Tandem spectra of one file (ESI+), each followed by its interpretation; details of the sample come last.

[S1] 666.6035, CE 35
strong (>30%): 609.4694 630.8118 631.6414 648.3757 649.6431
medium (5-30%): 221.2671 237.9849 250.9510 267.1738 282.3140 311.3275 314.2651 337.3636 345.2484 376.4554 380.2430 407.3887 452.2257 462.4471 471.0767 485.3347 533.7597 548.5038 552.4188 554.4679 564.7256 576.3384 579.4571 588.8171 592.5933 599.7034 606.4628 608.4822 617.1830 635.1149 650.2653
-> Ion formula probably C41H80NO5+. A better scan would help confirm this. Some main peaks are unassigned, so the spectrum may be mixed. Elutes at 95.2 min.

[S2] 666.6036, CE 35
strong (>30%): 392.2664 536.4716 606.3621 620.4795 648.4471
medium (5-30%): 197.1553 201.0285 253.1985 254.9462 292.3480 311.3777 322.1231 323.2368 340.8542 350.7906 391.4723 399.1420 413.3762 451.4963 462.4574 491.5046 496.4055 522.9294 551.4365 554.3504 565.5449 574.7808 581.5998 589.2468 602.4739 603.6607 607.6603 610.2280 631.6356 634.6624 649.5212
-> Ion formula probably C41H80NO5+. A better scan would help confirm this. Some main peaks are unassigned, so the spectrum may be mixed. Elutes at 95.6 min.

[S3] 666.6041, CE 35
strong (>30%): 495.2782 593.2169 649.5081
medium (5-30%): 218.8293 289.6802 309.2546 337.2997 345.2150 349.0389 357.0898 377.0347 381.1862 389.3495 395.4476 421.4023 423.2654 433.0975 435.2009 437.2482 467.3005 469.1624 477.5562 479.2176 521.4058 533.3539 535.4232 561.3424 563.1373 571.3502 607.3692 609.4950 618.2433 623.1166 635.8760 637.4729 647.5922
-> Ion formula probably C41H80NO5+. A better scan would help confirm this. Some main peaks are unassigned, so the spectrum may be mixed. Elutes at 95.3 min.

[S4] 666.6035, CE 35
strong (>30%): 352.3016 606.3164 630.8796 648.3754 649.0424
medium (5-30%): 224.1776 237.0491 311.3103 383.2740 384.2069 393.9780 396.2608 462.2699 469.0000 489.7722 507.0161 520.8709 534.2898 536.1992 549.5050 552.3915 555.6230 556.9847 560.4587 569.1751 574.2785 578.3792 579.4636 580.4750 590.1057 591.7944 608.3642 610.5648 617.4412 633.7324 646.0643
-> Ion formula probably C41H80NO5+. A better scan would help confirm this. Some main peaks are unassigned, so the spectrum may be mixed. Elutes at 95.6 min.

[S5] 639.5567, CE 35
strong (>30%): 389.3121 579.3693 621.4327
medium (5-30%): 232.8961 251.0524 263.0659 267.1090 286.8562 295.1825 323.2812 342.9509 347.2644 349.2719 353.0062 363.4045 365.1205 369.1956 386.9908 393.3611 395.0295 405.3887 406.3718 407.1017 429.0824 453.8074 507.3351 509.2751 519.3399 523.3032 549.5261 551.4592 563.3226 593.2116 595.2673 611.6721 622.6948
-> Ion formula probably C39H75O6+. A better scan would help confirm this. Some main peaks are unassigned, so the spectrum may be mixed. Elutes at 94.9 min.

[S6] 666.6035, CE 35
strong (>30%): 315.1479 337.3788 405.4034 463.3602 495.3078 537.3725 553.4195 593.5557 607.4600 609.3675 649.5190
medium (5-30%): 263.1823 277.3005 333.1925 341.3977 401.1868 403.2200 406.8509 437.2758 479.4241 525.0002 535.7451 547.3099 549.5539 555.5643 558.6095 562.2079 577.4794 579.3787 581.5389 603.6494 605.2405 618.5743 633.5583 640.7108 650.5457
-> Ion formula probably C41H80NO5+. A better scan would help confirm this. Some main peaks are unassigned, so the spectrum may be mixed. Elutes at 95.2 min.

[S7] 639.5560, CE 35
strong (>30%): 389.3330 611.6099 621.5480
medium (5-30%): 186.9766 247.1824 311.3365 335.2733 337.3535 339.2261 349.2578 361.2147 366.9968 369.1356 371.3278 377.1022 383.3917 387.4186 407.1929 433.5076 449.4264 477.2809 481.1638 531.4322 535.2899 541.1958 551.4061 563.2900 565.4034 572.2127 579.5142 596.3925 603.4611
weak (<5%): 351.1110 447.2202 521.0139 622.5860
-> Ion formula probably C39H75O6+. Some main peaks are unassigned, so the spectrum may be mixed. Elutes at 95.8 min.

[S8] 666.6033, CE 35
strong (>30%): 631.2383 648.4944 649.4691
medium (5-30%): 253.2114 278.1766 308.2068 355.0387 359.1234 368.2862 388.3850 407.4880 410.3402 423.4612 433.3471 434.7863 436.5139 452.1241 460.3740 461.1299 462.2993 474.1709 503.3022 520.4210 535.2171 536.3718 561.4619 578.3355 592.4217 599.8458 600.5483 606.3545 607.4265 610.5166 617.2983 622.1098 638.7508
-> Ion formula probably C41H80NO5+. A better scan would help confirm this. Some main peaks are unassigned, so the spectrum may be mixed. Elutes at 95.7 min.

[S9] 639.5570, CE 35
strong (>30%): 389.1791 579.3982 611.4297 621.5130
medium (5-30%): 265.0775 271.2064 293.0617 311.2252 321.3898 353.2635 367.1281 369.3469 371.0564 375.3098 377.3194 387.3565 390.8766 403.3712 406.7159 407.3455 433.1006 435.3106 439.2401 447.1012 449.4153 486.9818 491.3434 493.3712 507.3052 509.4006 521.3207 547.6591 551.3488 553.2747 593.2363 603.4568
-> Ion formula probably C39H75O6+. A better scan would help confirm this. Some main peaks are unassigned, so the spectrum may be mixed. Elutes at 94.9 min.

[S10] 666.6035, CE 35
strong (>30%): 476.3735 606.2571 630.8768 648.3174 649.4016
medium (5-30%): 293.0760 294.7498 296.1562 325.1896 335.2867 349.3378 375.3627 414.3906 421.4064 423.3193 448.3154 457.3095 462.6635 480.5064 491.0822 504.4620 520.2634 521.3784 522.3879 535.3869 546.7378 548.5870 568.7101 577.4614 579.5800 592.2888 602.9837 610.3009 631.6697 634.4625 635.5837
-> Ion formula probably C41H80NO5+. A better scan would help confirm this. Some main peaks are unassigned, so the spectrum may be mixed. Elutes at 95.2 min.

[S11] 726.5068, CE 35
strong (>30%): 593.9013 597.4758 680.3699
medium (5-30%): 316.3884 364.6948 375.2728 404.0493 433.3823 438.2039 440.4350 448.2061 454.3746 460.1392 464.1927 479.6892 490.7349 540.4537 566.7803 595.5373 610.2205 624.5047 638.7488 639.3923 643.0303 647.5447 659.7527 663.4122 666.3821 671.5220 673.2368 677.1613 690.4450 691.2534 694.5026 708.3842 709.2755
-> Tentatively the lipid PC 32:4 (C40H72NO8P, [M+H]+). Some main peaks are unassigned, so the spectrum may be mixed. Elutes at 95.4 min.

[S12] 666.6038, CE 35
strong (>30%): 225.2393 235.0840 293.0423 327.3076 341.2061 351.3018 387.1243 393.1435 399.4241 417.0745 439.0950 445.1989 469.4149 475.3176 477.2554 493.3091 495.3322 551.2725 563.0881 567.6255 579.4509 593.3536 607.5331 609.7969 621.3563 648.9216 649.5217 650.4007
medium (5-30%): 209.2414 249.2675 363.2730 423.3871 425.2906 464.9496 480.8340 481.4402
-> Ion formula probably C41H80NO5+. A better scan would help confirm this. Some main peaks are unassigned, so the spectrum may be mixed. Elutes at 95.7 min.

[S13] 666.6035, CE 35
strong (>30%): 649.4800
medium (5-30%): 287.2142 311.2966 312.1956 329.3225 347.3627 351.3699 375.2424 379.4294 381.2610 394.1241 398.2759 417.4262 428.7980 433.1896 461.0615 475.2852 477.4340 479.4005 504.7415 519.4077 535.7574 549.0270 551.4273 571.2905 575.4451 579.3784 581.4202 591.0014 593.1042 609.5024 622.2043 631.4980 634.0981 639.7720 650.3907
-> Ion formula probably C41H80NO5+. A better scan would help confirm this. Some main peaks are unassigned, so the spectrum may be mixed. Elutes at 94.8 min.

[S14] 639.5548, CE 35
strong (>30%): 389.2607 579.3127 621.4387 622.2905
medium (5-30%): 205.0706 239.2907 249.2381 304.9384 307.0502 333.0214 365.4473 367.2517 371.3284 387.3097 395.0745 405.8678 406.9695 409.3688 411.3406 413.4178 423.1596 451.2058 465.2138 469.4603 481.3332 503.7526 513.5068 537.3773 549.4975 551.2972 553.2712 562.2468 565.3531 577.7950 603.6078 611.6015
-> Ion formula probably C39H75O6+. A better scan would help confirm this. Some main peaks are unassigned, so the spectrum may be mixed. Elutes at 95.7 min.

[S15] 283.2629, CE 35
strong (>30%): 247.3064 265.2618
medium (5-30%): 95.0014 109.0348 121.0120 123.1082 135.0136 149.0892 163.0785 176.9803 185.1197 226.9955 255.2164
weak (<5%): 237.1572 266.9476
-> Ion formula probably C18H35O2+. Some main peaks are unassigned, so the spectrum may be mixed. Elutes at 95.8 min.

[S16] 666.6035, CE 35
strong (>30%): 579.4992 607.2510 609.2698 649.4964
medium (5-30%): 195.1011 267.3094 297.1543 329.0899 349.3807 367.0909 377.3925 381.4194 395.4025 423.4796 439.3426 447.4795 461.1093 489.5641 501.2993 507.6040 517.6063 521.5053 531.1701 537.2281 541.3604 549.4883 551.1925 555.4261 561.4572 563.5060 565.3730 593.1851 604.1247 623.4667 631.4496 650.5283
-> Ion formula probably C41H80NO5+. A better scan would help confirm this. Some main peaks are unassigned, so the spectrum may be mixed. Elutes at 95.6 min.

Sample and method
Mass spectrometer: LTQ-FT (Thermo Fisher Scientific)
Sample: a blank or control run
Dataset: LC-MS analysis of parsley
